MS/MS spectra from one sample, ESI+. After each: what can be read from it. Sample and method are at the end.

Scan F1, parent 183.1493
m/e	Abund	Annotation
97.966	43
108.072	24
139.984	33
142.821	27
154.121	69	C9H16NO+ (CH3N lost)
155.127	49
156.137	1000	C9H18NO+ (HCN lost)
157.084	25
157.140	141
164.062	29
164.131	28
181.051	58
181.093	49
183.148	179	C10H19N2O+ (precursor)
Ion C10H19N2O+, likely [M+H]+ of C10H18N2O; structure open. This scan alone may not settle the call. tR 3.2 min.

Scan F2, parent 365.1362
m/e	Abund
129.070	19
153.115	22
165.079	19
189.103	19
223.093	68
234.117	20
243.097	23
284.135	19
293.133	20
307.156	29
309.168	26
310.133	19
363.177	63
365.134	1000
Best ion formula, uncertain: C20H22NaO5+. Another ion of the same compound would help confirm this. tR 3.5 min.

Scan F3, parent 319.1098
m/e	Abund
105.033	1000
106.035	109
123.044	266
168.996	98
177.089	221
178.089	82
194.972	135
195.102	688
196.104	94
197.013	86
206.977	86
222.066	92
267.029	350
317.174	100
Probably not a sample metabolite as such: calcium adduct ion, CaC12H24N2O3Cl+. tR 3.9 min.

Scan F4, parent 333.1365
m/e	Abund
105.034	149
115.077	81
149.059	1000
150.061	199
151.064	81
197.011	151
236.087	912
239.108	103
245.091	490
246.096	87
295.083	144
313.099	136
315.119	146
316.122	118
Probably not a sample metabolite as such: calcium adduct ion, CaC17H25O4+. tR 4.0 min.

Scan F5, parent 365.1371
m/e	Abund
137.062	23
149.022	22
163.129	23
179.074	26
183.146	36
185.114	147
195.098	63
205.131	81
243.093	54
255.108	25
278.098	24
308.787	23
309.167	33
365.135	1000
Best ion formula, uncertain: C20H22NaO5+. Another ion of the same compound would help confirm this. tR 3.3 min.

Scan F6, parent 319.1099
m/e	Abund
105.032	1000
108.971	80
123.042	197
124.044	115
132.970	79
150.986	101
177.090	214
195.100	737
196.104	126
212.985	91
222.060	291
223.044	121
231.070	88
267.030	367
Probably not a sample metabolite as such: calcium adduct ion, CaC12H24N2O3Cl+. tR 3.9 min.

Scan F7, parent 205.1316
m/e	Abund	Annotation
105.031	25	C5H6NaO+ (C5H12N2 lost)
136.988	27
156.972	28
163.945	31
165.131	32
178.120	437	C9H17NNaO+ (HCN lost)
178.999	28
179.119	75
184.159	27
185.132	29
196.129	40
197.132	27
202.128	28
205.130	1000	C10H18N2NaO+ (precursor)
Best ion formula, uncertain: C10H18N2NaO+. This scan alone may not settle the call. tR 3.2 min.

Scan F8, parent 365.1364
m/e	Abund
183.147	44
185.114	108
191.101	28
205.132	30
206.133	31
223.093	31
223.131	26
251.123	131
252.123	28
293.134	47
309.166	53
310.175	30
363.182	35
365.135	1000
The ion is C20H22NaO5+. Another ion of the same compound would help confirm this. tR 3.3 min.

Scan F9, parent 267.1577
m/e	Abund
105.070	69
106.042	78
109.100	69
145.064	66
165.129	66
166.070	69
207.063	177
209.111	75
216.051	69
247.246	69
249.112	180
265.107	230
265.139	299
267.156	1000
Best ion formula, uncertain: C15H23O4+. This scan alone may not settle the call. tR 2.7 min.

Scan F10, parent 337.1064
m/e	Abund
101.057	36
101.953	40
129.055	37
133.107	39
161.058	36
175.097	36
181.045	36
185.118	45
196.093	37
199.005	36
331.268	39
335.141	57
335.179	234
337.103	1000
Best ion formula, uncertain: C18H18NaO5+. Another ion of the same compound would help confirm this. tR 3.1 min.

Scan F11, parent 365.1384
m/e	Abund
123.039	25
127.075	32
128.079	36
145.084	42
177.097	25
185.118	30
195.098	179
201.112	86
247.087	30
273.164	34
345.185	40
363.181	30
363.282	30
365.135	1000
Best ion formula, uncertain: C20H22NaO5+. Another ion of the same compound would help confirm this. tR 3.7 min.

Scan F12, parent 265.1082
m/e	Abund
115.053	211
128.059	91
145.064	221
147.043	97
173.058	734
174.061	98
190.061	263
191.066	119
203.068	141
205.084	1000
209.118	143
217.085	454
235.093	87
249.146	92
Reads as metal adduct ion. tR 3.0 min.

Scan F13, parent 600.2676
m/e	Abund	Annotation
129.070	56	C10H9+
131.085	48	C10H11+
187.071	89
192.075	45
205.082	60
216.076	57
218.092	47
249.111	1000	C14H17O4+
250.113	70
251.126	94	C14H19O4+
267.121	417	C14H19O5+
268.129	74
269.126	52
365.131	106
[M+NH4]+ of C28H38O13; a weak lead is Lyoniresinol 9'-glucoside, COc1cc(C2c3c(cc(OC)c(O)c3OC)CC(CO)C2COC2OC(CO)C(O)C(O)C2O)cc(OC)c1O or something close to it. Likely class: Lignan glycosides. tR 2.6 min.
Structure candidates for C28H38O13 [M+NH4]+, most likely first: 54% Lyoniresinol 9'-glucoside, COc1cc(C2c3c(cc(OC)c(O)c3OC)CC(CO)C2COC2OC(CO)C(O)C(O)C2O)cc(OC)c1O | 17% Lyoniresinol 9-glucoside, COc1cc(C2c3c(cc(OC)c(O)c3OC)CC(COC3OC(CO)C(O)C(O)C3O)C2CO)cc(OC)c1O | 29% something else

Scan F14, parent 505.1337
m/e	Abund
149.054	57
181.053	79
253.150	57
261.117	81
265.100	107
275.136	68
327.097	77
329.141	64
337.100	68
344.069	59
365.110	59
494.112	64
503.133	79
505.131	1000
Best ion formula, uncertain: C22H26NaO12+. Another ion of the same compound would help confirm this. tR 2.8 min.

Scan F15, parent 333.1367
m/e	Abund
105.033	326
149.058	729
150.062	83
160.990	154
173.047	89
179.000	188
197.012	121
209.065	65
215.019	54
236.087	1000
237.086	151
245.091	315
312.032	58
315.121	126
Probably not a sample metabolite as such: calcium adduct ion, CaC17H25O4+. tR 3.9 min.

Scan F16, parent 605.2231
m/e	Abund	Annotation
189.053	38
250.113	43
251.113	40	C10H19O7+
265.140	147
270.121	54
293.132	55
320.206	44
365.135	122	C20H22NaO5+
397.132	73
472.163	49
495.147	60
602.560	40
603.206	41
605.216	1000	C28H38NaO13+ (precursor)
[M+Na]+ of C28H38O13; a weak lead is Lyoniresinol 9'-glucoside, COc1cc(C2c3c(cc(OC)c(O)c3OC)CC(CO)C2COC2OC(CO)C(O)C(O)C2O)cc(OC)c1O or something close to it. This scan alone may not settle the call. tR 2.6 min.
Structure candidates for C28H38O13 [M+Na]+, most likely first: 54% Lyoniresinol 9'-glucoside, COc1cc(C2c3c(cc(OC)c(O)c3OC)CC(CO)C2COC2OC(CO)C(O)C(O)C2O)cc(OC)c1O | 46% something else

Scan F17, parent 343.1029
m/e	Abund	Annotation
100.106	59
105.032	515	C7H5O+
106.035	65
151.038	55	C8H7O3+ (C7H12O6 lost)
153.053	51	C8H9O3+ (C7H10O6 lost)
163.074	1000	C10H11O2+ (C5H8O7 lost)
164.077	157
165.078	51
181.047	317	C9H9O4+ (C6H10O5 lost)
199.059	53	C9H11O5+ (C6H8O4 lost)
234.059	53
275.075	72	C11H15O8+ (C4H4O lost)
327.078	51
341.195	102
Ion C15H19O9+, likely [M+H-H2O]+ of C15H20O10; structure open. This scan alone may not settle the call. tR 2.7 min.
Structure candidates, most likely first: 43% COc1cc(C(=O)OCC2OC(O)C(O)C(O)C2O)cc(OC)c1O as [M+H-H2O]+ | 4% COc1cc2cc(OC)c1OC1OC(COC2=O)C(O)C(O)C1O as [M+H]+ | 4% COc1cc(C(=O)OC2C(O)OC(CO)C(O)C2O)cc(OC)c1O as [M+H-H2O]+ | 3% COc1cc(C(=O)OCC(O)C(O)C(O)C(O)C=O)cc(OC)c1O as [M+H-H2O]+ (in silico) | 46% something else

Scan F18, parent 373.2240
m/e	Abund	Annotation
95.085	57	C7H11+
105.068	36
109.100	142	C8H13+
119.085	45	C9H11+
121.100	39
123.079	36
135.116	210	C10H15+
137.096	44	C9H13O+
151.113	37
175.147	149	C13H19+ (C6H14O7 lost)
193.158	308	C13H21O+ (C6H12O6 lost)
194.160	104
211.168	1000	C13H23O2+ (C6H10O5 lost)
212.171	188
[M+H]+ of C19H32O7; a weak lead is CC1=C(CCC(C)OC2OC(CO)C(O)C(O)C2O)C(C)(C)CC(=O)C1 or something close to it. tR 3.1 min.
Structure candidates for C19H32O7 [M+H]+, most likely first: 55% CC1=C(CCC(C)OC2OC(CO)C(O)C(O)C2O)C(C)(C)CC(=O)C1 | 45% something else

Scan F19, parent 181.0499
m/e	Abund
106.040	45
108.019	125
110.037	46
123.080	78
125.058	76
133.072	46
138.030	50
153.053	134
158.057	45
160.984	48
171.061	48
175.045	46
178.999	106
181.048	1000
Best ion formula, uncertain: C9H9O4+. tR 2.8 min.

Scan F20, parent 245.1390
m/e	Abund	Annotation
97.098	108
125.094	606	C8H13O+ (C4H8O4 lost)
135.083	99
143.104	103
153.090	106	C9H13O2+ (C3H8O3 lost)
168.994	77
171.102	298	C9H15O3+ (C3H6O2 lost)
172.106	144
189.110	594	C9H17O4+ (C3H4O lost)
190.113	101
227.126	570	C12H19O4+ (H2O lost)
237.101	151
243.069	84
245.138	1000	C12H21O5+ (precursor)
The ion is C12H21O5+. tR 2.9 min.

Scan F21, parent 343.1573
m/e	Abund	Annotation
105.033	486	C7H5O+
106.035	83
152.047	61
158.077	59
163.074	1000	C10H11O2+ (C10H12O3 lost)
164.077	201
181.049	230	C9H9O4+ (C11H14O lost)
183.143	83
185.078	61	C9H13O4+ (C11H10O lost)
227.170	74
233.150	59
268.977	57
319.986	70
341.150	103
Tentatively Di(propylene glycol) dibenzoate, CC(COCC(C)OC(=O)c1ccccc1)OC(=O)c1ccccc1 (C20H22O5, [M+H]+). Likely class: Benzene and substituted derivatives. tR 2.5 min.
Structure candidates for C20H22O5 [M+H]+, most likely first: 52% Di(propylene glycol) dibenzoate, CC(COCC(C)OC(=O)c1ccccc1)OC(=O)c1ccccc1 | 8% 3-(3-benzoyloxypropoxy)propyl benzoate, O=C(OCCCOCCCOC(=O)c1ccccc1)c1ccccc1 | 7% 2-(2-benzoyloxypropoxy)propyl benzoate, CC(COC(=O)c1ccccc1)OCC(C)OC(=O)c1ccccc1 | 33% something else

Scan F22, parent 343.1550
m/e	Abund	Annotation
105.032	372	C7H5O+
123.048	49
131.100	47
139.031	49
140.050	51
155.107	57	C9H15O2+ (C11H8O3 lost)
163.074	1000	C10H11O2+ (C10H12O3 lost)
164.077	112
191.081	46
212.069	57
237.157	49
311.217	65
320.060	57
330.148	49
Tentatively Di(propylene glycol) dibenzoate, CC(COCC(C)OC(=O)c1ccccc1)OC(=O)c1ccccc1 (C20H22O5, [M+H]+). tR 3.6 min.
Structure candidates for C20H22O5 [M+H]+, most likely first: 52% Di(propylene glycol) dibenzoate, CC(COCC(C)OC(=O)c1ccccc1)OC(=O)c1ccccc1 | 8% 2-(2-benzoyloxypropoxy)propyl benzoate, CC(COC(=O)c1ccccc1)OCC(C)OC(=O)c1ccccc1 | 6% 3-(3-benzoyloxypropoxy)propyl benzoate, O=C(OCCCOCCCOC(=O)c1ccccc1)c1ccccc1 | 34% something else

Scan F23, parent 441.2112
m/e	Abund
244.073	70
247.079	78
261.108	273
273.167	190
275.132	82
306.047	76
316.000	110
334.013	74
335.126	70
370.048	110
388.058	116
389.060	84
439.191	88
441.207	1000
Best ion formula, uncertain: C20H34NaO9+. Another ion of the same compound would help confirm this. tR 4.0 min.

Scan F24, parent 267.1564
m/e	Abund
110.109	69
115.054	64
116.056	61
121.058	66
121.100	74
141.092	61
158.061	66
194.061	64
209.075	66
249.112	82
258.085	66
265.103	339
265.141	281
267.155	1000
Best ion formula, uncertain: C15H23O4+. This scan alone may not settle the call. tR 2.7 min.

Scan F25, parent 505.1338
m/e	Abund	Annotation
135.077	53	C7H12NaO+
137.096	53	C9H13O+
150.068	53
177.161	57
181.045	82	C7H10NaO4+
191.140	125	C11H20NaO+
209.152	168
265.137	78
276.140	55
330.090	55
401.884	57
502.132	64
503.126	76
505.131	1000
Best ion formula, uncertain: C22H26NaO12+. Another ion of the same compound would help confirm this. tR 2.8 min.

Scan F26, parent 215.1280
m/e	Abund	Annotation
101.059	422	C5H9O2+ (C6H10O2 lost)
105.033	176	C7H5O+ (C4H14O3 lost)
106.038	320
111.043	799	C6H7O2+ (C5H12O2 lost)
112.043	148
129.054	713	C6H9O3+ (C5H10O lost)
130.056	131
155.018	156
178.107	127
179.103	213
187.012	271
197.117	160	C11H17O3+ (H2O lost)
201.112	164	C10H17O4+ (CH2 lost)
215.125	1000	C11H19O4+ (precursor)
Best ion formula, uncertain: C11H19O4+. tR 3.9 min.

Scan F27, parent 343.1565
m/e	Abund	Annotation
105.033	530	C7H5O+
106.037	76
109.000	55
127.105	86
155.105	214	C9H15O2+ (C11H8O3 lost)
163.075	1000	C10H11O2+ (C10H12O3 lost)
163.114	80
164.077	229
181.050	107	C9H9O4+ (C11H14O lost)
191.076	59
193.095	57
199.109	63	C14H15O+ (C6H8O4 lost)
205.092	55
211.115	57
Likely Di(propylene glycol) dibenzoate, CC(COCC(C)OC(=O)c1ccccc1)OC(=O)c1ccccc1 or a close isomer (C20H22O5, [M+H]+). tR 3.5 min.
Structure candidates for C20H22O5 [M+H]+, most likely first: 45% Di(propylene glycol) dibenzoate, CC(COCC(C)OC(=O)c1ccccc1)OC(=O)c1ccccc1 | 8% 3-(3-benzoyloxypropoxy)propyl benzoate, O=C(OCCCOCCCOC(=O)c1ccccc1)c1ccccc1 | 7% 2-(2-benzoyloxypropoxy)propyl benzoate, CC(COC(=O)c1ccccc1)OCC(C)OC(=O)c1ccccc1 | 40% something else

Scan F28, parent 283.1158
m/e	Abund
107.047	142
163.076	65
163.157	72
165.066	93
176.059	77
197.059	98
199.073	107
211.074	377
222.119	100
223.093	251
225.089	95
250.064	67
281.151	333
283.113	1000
Best ion formula, uncertain: C14H19O6+. Another ion of the same compound would help confirm this. tR 3.6 min.

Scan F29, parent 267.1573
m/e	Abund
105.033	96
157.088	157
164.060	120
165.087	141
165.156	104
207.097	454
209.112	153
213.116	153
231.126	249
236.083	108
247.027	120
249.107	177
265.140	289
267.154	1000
Best ion formula, uncertain: C15H23O4+. This scan alone may not settle the call. Much of the strong signal is not assigned to this ion. tR 2.6 min.

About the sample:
Source: Homo sapiens
Acquired on: maXis
Preparation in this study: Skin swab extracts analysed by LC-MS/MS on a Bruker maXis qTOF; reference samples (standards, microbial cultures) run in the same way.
Sample: material: skin swab
Data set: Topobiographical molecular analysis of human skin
